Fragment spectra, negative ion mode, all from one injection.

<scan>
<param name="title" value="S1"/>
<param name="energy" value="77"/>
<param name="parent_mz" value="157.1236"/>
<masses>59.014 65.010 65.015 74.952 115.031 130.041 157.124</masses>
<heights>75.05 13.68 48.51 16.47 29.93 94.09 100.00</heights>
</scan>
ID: The ion is C9H17O2-. This scan alone may not settle the call. The spectrum may be mixed. Eluted at 4 s.

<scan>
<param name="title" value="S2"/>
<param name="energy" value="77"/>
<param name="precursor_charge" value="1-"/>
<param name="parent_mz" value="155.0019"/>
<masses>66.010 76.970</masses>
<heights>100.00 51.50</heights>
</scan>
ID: Ion formula probably C3H7O5S-. This scan alone may not settle the call. Eluted at 2 s.

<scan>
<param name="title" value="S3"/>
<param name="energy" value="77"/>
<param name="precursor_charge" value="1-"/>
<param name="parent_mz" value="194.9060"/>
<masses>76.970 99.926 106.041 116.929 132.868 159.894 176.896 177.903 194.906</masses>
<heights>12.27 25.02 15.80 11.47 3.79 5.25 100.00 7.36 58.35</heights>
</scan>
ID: Likely inorganic or metal-containing ion. Eluted at 2 s.

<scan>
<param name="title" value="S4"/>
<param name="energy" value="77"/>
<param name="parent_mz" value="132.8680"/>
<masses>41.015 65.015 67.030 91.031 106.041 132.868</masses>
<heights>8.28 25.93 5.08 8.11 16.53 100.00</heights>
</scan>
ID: Unknown. Eluted at 7 s.

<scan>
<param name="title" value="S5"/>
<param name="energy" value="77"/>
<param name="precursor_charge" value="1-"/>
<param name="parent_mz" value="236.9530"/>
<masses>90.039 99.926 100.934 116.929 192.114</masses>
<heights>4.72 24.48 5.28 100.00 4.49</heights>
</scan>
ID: Likely inorganic or metal-containing ion. This scan alone may not settle the call. Eluted at 4 s.

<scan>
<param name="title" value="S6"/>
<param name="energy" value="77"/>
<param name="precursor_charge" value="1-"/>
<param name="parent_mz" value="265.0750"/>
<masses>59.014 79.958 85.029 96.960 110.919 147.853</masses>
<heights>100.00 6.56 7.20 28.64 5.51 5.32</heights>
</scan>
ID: Ion formula probably C10H17O6S-. This scan alone may not settle the call. Eluted at 2 s.
Peak formulas, by exact mass: 59.014: C2H3O2-; 85.029: C4H5O2-; 96.960: HO4S-

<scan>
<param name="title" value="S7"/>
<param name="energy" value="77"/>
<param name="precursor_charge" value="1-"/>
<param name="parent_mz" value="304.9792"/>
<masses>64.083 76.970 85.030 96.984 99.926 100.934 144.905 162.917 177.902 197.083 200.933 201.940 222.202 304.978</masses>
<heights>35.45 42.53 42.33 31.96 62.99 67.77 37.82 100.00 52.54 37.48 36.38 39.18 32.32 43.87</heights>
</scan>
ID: Likely inorganic or metal-containing ion. Eluted at 4 s.

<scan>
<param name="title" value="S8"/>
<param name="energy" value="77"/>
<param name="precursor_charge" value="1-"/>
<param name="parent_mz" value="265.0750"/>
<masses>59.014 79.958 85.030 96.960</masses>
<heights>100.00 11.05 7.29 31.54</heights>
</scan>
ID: Ion formula probably C10H17O6S-. This scan alone may not settle the call. Eluted at 5 s.
Peak formulas, by exact mass: 59.014: C2H3O2-; 85.030: C4H5O2-; 96.960: HO4S-

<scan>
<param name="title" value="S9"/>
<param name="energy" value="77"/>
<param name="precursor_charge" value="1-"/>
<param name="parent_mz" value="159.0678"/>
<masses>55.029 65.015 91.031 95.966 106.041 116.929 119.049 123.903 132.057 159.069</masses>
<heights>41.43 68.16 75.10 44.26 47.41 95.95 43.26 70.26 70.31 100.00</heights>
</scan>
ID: C8H7N4-; most likely C8H8N4 as [M-H]-. No structure assigned. Eluted at 5 s.
Peak formulas, by exact mass: 65.015: C3HN2- loss of C5H6N2; 91.031: C5H3N2- loss of C3H4N2; 106.041: C5H4N3- loss of C3H3N; 119.049: C6H5N3-•; 132.057: C7H6N3- loss of HCN; 159.069: precursor

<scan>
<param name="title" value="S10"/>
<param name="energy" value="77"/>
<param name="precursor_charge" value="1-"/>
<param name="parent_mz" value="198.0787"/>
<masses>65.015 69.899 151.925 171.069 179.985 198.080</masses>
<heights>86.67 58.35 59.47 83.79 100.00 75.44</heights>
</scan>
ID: The ion is C10H8N5-. This scan alone may not settle the call. Eluted at 6 s.

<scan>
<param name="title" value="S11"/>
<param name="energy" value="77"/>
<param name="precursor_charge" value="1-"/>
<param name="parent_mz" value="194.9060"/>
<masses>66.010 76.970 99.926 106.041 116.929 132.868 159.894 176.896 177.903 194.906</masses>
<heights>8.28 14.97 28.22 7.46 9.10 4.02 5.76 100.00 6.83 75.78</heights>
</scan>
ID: Likely inorganic or metal-containing ion. Eluted at 6 s.

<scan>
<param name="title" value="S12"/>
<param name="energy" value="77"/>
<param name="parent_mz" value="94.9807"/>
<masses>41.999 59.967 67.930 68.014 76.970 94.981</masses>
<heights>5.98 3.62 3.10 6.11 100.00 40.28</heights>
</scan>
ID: The ion is CH3O3S-. This scan alone may not settle the call. Eluted at 4 s.
Peak formulas, by exact mass: 76.970: CHO2S- loss of H2O; 94.981: precursor
Ranked candidates for CH4O3S [M-H]-: 0.22 Methanesulfonic acid, CS(=O)(=O)O; 0.05 C=S(=O)(O)O; 0.03 hydroxymethanesulfinic acid, O=S(O)CO; 0.70 other

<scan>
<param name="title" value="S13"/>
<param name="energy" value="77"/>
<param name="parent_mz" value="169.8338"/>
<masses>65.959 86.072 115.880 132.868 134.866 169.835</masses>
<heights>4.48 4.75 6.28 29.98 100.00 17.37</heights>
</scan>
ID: Likely inorganic or metal-containing ion. Eluted at 3 s.

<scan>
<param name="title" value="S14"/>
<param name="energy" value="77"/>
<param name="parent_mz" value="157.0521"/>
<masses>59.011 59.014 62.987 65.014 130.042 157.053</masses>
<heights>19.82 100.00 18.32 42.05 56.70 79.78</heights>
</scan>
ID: The ion is C8H5N4-. This scan alone may not settle the call. The spectrum may be mixed. Eluted at 7 s.

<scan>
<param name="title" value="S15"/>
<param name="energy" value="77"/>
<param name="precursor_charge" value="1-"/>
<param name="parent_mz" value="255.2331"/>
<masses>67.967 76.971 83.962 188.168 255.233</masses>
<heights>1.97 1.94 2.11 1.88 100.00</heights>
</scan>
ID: The ion is C16H31O2-. Eluted at 6 s.

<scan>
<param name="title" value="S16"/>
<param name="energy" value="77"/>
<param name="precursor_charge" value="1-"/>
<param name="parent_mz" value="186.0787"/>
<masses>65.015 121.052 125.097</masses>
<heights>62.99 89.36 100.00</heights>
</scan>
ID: C9H8N5-; most likely C9H9N5 as [M-H]-. No structure assigned. This scan alone may not settle the call. Eluted at 7 s.
Peak formulas, by exact mass: 65.015: C3HN2-; 121.052: C5H5N4- loss of C4H3N
Ranked candidates for C9H9N5 [M-H]-: 0.14 Cc1cc(N)n2nc(C)c(C#N)c2n1; 0.05 2-(2,7-diamino-1H-benzimidazol-4-yl)acetonitrile, N#CCc1ccc(N)c2[nH]c(N)nc12; 0.04 2-(2,7-diamino-3H-benzimidazol-5-yl)acetonitrile, N#CCc1cc(N)c2nc(N)[nH]c2c1; 0.77 other

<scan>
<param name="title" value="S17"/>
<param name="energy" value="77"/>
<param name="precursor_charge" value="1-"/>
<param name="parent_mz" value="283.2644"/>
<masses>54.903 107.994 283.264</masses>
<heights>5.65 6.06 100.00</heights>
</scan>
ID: The ion is C18H35O2-. This scan alone may not settle the call. Eluted at 4 s.

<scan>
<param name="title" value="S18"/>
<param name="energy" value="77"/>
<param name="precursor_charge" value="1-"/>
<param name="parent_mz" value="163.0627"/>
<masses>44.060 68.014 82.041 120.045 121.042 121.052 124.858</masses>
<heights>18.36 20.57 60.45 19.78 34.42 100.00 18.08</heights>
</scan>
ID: C7H7N4O-; most likely C7H8N4O as [M-H]-. No structure assigned. Eluted at 5 s.
Peak formulas, by exact mass: 68.014: C3H2NO- loss of C4H5N3; 82.041: C3H4N3- loss of C4H3NO; 121.052: C5H5N4- loss of C2H2O
Ranked candidates for C7H8N4O [M-H]-: 0.05 2,5-dimethyl-1H-[1,2,4]triazolo[1,5-a]pyrimidin-7-one, Cc1cc(=O)n2[nH]c(C)nc2n1; 0.04 N-(4-cyano-1-methylpyrazol-5-yl)acetamide, CC(=O)Nc1c(C#N)cnn1C; 0.03 CC(=O)Nc1cc(C)nn1C#N (in silico); 0.88 other

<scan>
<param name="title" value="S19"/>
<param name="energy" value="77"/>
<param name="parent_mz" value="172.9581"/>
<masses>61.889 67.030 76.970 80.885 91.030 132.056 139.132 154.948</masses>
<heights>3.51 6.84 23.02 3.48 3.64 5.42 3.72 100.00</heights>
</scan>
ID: The ion is C2H5O5S2-. This scan alone may not settle the call. Eluted at 7 s.
Peak formulas, by exact mass: 76.970: CHO2S- loss of CH4O3S; 154.948: C2H3O4S2- loss of H2O

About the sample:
Source: Escherichia coli
MS platform: Thermo Orbitrap Exploris 240
Run details: material: bacterial cell pellet; strain: clinical isolate; treatment: untreated growth control; time: 4 h
Dataset: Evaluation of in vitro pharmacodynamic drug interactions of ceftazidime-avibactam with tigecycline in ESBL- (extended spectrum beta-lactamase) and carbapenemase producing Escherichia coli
